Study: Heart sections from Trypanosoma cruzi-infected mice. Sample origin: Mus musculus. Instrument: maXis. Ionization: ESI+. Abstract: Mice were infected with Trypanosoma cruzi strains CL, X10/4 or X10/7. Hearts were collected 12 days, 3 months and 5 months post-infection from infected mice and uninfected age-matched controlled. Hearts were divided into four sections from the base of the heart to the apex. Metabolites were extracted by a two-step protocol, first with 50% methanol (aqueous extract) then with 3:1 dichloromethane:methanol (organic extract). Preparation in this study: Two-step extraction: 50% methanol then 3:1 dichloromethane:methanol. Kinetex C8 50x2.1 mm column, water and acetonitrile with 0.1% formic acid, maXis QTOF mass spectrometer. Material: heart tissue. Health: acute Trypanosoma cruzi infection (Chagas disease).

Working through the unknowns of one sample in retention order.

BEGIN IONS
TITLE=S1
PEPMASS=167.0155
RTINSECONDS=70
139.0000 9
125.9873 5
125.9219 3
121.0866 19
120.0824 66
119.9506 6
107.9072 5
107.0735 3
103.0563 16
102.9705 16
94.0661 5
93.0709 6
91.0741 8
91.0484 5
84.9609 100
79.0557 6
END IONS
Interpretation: Reads as iron adduct ion (FeC7H11O+). A better scan would help confirm this. Estimated probability 0.80.

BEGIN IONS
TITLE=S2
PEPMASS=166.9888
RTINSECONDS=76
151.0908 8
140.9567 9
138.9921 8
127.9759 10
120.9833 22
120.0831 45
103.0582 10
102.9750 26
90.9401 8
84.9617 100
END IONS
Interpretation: Reads as inorganic or metal-containing ion. Estimated probability 0.80.

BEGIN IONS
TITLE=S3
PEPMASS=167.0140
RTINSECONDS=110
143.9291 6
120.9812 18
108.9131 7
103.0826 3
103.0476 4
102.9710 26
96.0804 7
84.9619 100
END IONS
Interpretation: Reads as inorganic or metal-containing ion. Estimated probability 0.80.
